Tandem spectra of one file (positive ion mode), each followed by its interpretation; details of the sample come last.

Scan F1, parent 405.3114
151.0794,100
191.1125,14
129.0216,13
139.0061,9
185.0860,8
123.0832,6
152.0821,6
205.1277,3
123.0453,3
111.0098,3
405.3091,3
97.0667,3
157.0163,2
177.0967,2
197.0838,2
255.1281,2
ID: Tentative composition C27H42NaO+. Another ion of the same compound would help confirm this. Much of the strong signal is not assigned to this ion. tR 7.4 min.

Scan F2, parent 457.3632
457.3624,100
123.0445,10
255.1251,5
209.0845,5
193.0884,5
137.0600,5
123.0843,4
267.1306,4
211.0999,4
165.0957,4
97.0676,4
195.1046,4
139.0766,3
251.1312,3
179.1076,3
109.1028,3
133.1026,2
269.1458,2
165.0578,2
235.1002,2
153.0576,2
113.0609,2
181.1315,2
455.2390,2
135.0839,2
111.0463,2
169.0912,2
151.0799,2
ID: Tentative composition C30H49O3+. This scan alone may not settle the call. tR 7.4 min.

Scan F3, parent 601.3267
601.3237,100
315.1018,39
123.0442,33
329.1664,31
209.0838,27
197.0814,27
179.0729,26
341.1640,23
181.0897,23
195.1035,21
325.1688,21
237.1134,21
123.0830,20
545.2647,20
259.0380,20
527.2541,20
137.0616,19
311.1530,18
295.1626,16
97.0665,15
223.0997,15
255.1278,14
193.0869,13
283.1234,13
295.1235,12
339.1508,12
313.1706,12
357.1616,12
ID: Losses from the precursor: C4H8 to 545.2647. By mass alone: 97.0665 C6H9O+. tR 8.0 min.

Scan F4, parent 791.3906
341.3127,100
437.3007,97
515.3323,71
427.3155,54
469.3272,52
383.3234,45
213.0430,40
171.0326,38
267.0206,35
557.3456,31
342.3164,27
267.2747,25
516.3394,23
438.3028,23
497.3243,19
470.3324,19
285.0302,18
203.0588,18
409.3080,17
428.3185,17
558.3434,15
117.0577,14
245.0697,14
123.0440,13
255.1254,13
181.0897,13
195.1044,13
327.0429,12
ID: Unknown. tR 8.4 min.

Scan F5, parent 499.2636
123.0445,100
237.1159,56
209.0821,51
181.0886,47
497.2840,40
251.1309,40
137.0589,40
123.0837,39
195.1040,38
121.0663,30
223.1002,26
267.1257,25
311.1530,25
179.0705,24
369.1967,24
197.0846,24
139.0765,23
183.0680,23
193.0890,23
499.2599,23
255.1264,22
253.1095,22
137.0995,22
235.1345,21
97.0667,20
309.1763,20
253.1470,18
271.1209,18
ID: Not annotated. tR 8.5 min.

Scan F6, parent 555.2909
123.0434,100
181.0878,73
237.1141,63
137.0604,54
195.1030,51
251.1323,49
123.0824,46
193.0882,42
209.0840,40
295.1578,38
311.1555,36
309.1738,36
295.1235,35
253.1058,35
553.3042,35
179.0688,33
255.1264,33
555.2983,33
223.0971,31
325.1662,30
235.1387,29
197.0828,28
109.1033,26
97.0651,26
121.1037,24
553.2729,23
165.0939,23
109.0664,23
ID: By mass alone: 109.0664 C7H9O+. tR 8.7 min.

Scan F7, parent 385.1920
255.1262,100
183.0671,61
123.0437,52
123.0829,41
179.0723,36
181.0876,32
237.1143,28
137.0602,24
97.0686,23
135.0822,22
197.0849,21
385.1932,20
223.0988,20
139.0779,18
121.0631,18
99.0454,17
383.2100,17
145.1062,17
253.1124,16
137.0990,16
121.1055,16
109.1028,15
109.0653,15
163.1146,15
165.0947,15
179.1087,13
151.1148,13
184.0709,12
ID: By mass alone: 109.1028 C8H13+, 99.0454 C5H7O2+. tR 8.8 min.

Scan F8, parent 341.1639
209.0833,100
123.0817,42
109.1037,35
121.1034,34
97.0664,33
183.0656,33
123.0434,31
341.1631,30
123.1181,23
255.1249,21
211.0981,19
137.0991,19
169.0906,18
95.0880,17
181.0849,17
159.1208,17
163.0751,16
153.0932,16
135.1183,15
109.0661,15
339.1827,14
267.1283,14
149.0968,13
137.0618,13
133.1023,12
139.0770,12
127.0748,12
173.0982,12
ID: Tentative composition C17H25O7+. tR 9.1 min.

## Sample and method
Sample origin: Homo sapiens
Acquired on: maXis
Extract: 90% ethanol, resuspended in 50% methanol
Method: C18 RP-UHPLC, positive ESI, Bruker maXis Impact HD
Material: feces (swab extract)
Data set: feeding study
Tags: human, fecal, swab wash test
Accession: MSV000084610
